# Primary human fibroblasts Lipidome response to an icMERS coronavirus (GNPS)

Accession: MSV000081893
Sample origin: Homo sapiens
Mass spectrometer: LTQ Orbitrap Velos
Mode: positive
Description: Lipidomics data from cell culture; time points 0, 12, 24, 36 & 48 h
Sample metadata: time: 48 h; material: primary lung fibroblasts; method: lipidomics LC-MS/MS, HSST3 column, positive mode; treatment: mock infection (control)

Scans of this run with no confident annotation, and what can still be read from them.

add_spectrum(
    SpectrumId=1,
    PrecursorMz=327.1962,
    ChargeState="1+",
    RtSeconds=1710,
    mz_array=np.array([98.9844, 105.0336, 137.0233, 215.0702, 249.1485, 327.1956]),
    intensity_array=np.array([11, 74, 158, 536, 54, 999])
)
Tentatively Octabenzone, CCCCCCCCOc1ccc(C(=O)c2ccccc2)c(O)c1 or a related isomer (C21H26O3, [M+H]+). Confidence 0.59.
Fragment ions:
- m/z 105.0336 C7H5O+
- m/z 137.0233 C7H5O3+ (loss of C14H22)
- m/z 215.0702 C13H11O3+ (loss of C8H16)
- m/z 249.1485 C15H21O3+ (loss of C6H6)
- m/z 327.1956 C21H27O3+ precursor
Ranked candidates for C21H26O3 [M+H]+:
- 18% Octabenzone, CCCCCCCCOc1ccc(C(=O)c2ccccc2)c(O)c1
- 82% none of these

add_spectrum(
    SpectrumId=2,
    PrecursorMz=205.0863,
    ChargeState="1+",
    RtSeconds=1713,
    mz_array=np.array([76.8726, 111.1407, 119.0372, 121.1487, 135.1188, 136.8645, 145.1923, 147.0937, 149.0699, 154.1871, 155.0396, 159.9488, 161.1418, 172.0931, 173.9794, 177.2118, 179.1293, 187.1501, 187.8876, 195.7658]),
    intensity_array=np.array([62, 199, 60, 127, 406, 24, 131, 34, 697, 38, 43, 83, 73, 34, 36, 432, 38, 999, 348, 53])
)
Composition C12H13O3+; not identified further. A better scan would help confirm this. Some main peaks are unassigned, so the spectrum may be mixed.

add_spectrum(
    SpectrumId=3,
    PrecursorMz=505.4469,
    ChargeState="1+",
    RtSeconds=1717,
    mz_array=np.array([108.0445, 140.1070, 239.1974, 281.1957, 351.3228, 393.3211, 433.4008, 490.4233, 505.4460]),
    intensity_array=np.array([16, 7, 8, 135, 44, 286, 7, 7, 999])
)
Tentative formulas, best first: C30H57N4O2+, score 0.34.

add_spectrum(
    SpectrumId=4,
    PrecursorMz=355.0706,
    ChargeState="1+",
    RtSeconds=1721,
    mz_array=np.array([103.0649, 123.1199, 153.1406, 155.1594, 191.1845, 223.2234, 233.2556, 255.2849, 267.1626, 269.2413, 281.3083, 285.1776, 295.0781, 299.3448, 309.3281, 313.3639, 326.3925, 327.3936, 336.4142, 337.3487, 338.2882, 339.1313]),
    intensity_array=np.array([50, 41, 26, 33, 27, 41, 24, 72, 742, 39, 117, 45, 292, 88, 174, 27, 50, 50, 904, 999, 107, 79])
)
Likely siloxane background ion. A better scan would help confirm this. Confidence 0.93.

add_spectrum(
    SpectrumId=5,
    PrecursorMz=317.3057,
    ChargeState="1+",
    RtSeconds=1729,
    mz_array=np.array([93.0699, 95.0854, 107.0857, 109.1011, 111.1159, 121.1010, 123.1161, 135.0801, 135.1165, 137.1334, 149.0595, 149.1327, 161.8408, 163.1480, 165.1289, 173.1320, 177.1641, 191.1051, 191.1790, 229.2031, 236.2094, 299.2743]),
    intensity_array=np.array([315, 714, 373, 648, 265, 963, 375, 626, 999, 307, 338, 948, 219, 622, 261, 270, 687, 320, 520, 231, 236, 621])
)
Tentatively the lipid MG O-16:0 (C19H40O3, [M+H]+). Confidence 0.59.
Fragment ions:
- m/z 93.0699 C7H9+
- m/z 95.0854 C7H11+
- m/z 107.0857 C8H11+
- m/z 109.1011 C8H13+
- m/z 111.1159 C8H15+
- m/z 121.1010 C9H13+ (loss of C10H28O3)
- m/z 123.1161 C9H15+ (loss of C10H26O3)
- m/z 135.1165 C10H15+ (loss of C9H26O3)
- m/z 137.1334 C10H17+ (loss of C9H24O3)
- m/z 149.1327 C11H17+ (loss of C8H24O3)
- m/z 163.1480 C12H19+ (loss of C7H22O3)

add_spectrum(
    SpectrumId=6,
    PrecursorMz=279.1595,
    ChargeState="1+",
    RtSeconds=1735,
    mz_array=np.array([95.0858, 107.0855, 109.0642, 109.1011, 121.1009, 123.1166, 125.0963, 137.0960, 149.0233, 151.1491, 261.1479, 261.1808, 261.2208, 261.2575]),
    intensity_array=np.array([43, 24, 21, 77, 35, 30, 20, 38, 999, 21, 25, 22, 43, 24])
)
Ion C16H23O4+, likely [M+H]+ of C16H22O4; structure open. Confidence 0.95.
Fragment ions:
- m/z 95.0858 C7H11+ (loss of C9H12O4)
- m/z 109.1011 C8H13+ (loss of C8H10O4)
- m/z 149.0233 C8H5O3+ (loss of C8H18O)
Ranked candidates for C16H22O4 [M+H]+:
- 30% Dibutyl phthalate, CCCCOC(=O)c1ccccc1C(=O)OCCCC
- 7% Diisobutyl phthalate, CC(C)COC(=O)c1ccccc1C(=O)OCC(C)C
- 5% MEHP, CCCCC(CC)COC(=O)c1ccccc1C(=O)O
- 58% none of these

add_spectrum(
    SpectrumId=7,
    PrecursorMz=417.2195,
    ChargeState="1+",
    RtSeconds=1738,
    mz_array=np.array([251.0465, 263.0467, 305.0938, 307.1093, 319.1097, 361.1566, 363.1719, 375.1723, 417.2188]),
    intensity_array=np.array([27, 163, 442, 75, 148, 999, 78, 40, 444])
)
Tentative formulas, best first: C23H33N2O3S+, score 0.20; C31H29O+, score 0.16. Neutral losses: C4H8 to 361.1566.

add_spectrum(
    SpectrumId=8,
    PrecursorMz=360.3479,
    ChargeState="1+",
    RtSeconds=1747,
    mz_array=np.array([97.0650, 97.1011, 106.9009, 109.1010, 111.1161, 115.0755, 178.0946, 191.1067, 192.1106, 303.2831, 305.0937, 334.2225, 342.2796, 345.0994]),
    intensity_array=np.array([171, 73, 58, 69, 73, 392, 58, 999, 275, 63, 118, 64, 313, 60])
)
Fragments with one fitting formula: 111.1161 C8H15+, 97.1011 C7H13+.

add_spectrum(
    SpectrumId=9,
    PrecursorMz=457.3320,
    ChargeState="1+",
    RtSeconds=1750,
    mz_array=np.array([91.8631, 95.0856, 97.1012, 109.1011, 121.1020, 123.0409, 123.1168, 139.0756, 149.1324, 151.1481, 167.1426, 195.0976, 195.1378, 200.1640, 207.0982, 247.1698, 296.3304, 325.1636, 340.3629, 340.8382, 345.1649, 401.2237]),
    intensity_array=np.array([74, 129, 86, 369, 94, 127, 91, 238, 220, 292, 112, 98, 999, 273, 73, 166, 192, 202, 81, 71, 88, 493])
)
Best ion formula, uncertain: C29H45O4+. A better scan would help confirm this. Confidence 0.72.
Fragment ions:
- m/z 95.0856 C7H11+
- m/z 97.1012 C7H13+
- m/z 109.1011 C8H13+
- m/z 121.1020 C9H13+
- m/z 123.1168 C9H15+
- m/z 139.0756 C8H11O2+
- m/z 149.1324 C11H17+
- m/z 151.1481 C11H19+
- m/z 167.1426 C11H19O+
- m/z 195.1378 C12H19O2+
- m/z 247.1698 C16H23O2+

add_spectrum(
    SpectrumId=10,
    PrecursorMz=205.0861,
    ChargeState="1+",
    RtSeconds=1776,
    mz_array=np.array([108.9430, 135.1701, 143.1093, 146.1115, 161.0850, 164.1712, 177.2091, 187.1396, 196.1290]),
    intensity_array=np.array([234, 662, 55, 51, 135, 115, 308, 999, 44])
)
Composition C12H13O3+; not identified further. A better scan would help confirm this. Some main peaks are unassigned, so the spectrum may be mixed.

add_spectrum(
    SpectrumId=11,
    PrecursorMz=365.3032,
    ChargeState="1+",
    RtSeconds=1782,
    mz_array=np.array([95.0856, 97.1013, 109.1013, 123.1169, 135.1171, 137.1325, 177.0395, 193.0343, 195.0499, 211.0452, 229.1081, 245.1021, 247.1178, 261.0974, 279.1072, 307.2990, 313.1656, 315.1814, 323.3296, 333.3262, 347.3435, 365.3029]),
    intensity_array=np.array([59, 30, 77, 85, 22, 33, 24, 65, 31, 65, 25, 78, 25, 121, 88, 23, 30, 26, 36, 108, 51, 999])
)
Fragments with one fitting formula: 97.1013 C7H13+.

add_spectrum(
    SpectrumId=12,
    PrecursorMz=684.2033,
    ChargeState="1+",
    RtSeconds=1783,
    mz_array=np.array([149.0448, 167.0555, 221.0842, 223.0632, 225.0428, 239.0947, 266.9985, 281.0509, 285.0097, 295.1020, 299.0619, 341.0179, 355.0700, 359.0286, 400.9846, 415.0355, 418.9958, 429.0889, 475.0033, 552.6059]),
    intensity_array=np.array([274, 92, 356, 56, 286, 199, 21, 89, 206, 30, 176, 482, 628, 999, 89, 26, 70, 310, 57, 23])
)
Likely siloxane background ion. Confidence 0.95.

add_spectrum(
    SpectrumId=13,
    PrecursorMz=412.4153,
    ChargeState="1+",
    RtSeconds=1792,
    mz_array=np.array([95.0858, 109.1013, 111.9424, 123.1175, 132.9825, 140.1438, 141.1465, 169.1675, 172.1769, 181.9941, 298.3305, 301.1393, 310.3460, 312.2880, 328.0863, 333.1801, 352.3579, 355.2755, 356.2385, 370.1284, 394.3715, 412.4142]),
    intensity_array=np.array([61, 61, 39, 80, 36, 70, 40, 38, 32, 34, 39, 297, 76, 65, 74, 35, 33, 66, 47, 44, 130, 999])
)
Best ion formula, uncertain: C26H54NO2+. A better scan would help confirm this.

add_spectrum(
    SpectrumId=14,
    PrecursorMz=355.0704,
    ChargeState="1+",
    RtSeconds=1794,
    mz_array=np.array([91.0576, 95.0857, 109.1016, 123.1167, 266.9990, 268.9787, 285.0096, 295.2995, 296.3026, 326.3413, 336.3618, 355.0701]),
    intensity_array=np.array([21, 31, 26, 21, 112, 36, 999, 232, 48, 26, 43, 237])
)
Likely siloxane background ion. Confidence 0.95.

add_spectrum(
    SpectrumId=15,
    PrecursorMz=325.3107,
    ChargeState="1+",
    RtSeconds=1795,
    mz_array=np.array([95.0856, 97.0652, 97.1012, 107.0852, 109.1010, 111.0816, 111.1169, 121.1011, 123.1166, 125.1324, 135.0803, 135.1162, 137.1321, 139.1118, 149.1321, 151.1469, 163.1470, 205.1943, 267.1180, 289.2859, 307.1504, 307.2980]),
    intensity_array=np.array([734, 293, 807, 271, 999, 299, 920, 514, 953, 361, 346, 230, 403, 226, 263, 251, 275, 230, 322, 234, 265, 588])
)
Ion C21H41O2+, likely [M+H]+ of C21H40O2; structure open. Confidence 0.87.
Fragment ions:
- m/z 95.0856 C7H11+
- m/z 97.0652 C6H9O+
- m/z 97.1012 C7H13+
- m/z 107.0852 C8H11+
- m/z 109.1010 C8H13+
- m/z 111.0816 C7H11O+
- m/z 111.1169 C8H15+
- m/z 121.1011 C9H13+
- m/z 123.1166 C9H15+
- m/z 125.1324 C9H17+
- m/z 135.1162 C10H15+ (loss of C11H26O2)
- m/z 137.1321 C10H17+ (loss of C11H24O2)
- m/z 139.1118 C9H15O+ (loss of C12H26O)
- m/z 149.1321 C11H17+ (loss of C10H24O2)
- m/z 151.1469 C11H19+ (loss of C10H22O2)
- m/z 163.1470 C12H19+ (loss of C9H22O2)
- m/z 289.2859 C21H37+ (loss of 2 H2O)
- m/z 307.2980 C21H39O+ (loss of H2O)

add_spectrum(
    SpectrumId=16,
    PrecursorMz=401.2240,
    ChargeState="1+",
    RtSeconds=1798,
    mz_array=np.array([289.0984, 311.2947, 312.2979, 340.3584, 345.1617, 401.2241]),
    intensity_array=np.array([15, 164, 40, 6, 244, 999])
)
Composition C24H30N2NaO2+; not identified further. Another ion of the same compound would help confirm this.

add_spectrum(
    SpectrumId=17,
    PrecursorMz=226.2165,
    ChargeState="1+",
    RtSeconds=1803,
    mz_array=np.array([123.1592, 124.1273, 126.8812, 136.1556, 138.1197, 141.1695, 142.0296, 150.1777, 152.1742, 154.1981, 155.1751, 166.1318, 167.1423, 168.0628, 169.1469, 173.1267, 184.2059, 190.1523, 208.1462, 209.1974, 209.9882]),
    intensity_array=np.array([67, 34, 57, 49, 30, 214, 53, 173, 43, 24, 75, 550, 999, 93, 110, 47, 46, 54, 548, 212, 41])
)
Best ion formula, uncertain: C14H28NO+. A better scan would help confirm this. Some main peaks are unassigned, so the spectrum may be mixed.

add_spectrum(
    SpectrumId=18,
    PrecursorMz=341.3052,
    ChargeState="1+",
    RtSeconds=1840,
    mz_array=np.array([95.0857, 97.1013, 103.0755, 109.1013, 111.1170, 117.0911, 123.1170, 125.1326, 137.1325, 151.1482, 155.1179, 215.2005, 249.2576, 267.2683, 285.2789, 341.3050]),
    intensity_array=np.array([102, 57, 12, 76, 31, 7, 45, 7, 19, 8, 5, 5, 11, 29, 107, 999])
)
Likely the lipid MG 18:0 (C21H42O4, [M+H-H2O]+). Confidence 0.83.
Fragment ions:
- m/z 95.0857 C7H11+
- m/z 97.1013 C7H13+
- m/z 103.0755 C5H11O2+
- m/z 109.1013 C8H13+
- m/z 111.1170 C8H15+
- m/z 117.0911 C6H13O2+
- m/z 123.1170 C9H15+
- m/z 125.1326 C9H17+
- m/z 137.1325 C10H17+
- m/z 151.1482 C11H19+ (loss of C10H22O3)
- m/z 215.2005 C13H27O2+ (loss of C8H14O)
- m/z 249.2576 C18H33+ (loss of C3H8O3)
- m/z 267.2683 C18H35O+ (loss of C3H6O2)
- m/z 285.2789 C18H37O2+ (loss of C3H4O)
- m/z 341.3050 C21H41O3+ precursor

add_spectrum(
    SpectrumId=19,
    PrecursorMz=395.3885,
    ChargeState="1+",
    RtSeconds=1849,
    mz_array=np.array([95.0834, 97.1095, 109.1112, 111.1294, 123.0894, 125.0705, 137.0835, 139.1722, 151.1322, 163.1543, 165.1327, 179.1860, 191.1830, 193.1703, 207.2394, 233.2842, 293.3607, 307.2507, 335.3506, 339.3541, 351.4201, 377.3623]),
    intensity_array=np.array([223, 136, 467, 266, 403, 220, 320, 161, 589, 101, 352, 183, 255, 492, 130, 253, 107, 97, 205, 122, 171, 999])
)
Best ion formula, uncertain: C26H51O2+. A better scan would help confirm this. Some main peaks are unassigned, so the spectrum may be mixed.

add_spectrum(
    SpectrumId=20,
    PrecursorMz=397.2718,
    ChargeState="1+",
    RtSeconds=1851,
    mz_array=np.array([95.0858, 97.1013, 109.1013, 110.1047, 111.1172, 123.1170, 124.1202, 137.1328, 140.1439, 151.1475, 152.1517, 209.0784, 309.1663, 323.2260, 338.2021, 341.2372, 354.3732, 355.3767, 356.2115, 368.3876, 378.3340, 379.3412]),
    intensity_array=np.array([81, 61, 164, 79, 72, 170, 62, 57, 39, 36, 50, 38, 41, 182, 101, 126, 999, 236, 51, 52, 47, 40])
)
Fragments with one fitting formula: 111.1172 C8H15+, 97.1013 C7H13+.

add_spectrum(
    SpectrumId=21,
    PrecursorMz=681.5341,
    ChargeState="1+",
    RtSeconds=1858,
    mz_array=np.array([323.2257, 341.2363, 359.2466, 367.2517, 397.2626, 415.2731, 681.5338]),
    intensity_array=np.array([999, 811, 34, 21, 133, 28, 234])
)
Tentative formulas, best first: C37H79O6P2+, score 0.37; C39H74N2O5P+, score 0.09.

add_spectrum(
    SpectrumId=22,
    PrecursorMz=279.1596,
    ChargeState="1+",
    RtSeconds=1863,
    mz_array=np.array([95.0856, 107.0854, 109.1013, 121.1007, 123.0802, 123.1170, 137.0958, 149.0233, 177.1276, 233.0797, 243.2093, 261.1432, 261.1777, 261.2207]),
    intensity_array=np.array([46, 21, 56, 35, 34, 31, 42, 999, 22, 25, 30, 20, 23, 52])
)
Ion C16H23O4+, likely [M+H]+ of C16H22O4; structure open. Confidence 0.94.
Fragment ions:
- m/z 95.0856 C7H11+ (loss of C9H12O4)
- m/z 109.1013 C8H13+ (loss of C8H10O4)
- m/z 137.0958 C9H13O+ (loss of C7H10O3)
- m/z 149.0233 C8H5O3+ (loss of C8H18O)
Ranked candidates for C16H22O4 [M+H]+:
- 30% Dibutyl phthalate, CCCCOC(=O)c1ccccc1C(=O)OCCCC
- 7% Diisobutyl phthalate, CC(C)COC(=O)c1ccccc1C(=O)OCC(C)C
- 5% MEHP, CCCCC(CC)COC(=O)c1ccccc1C(=O)O
- 58% none of these
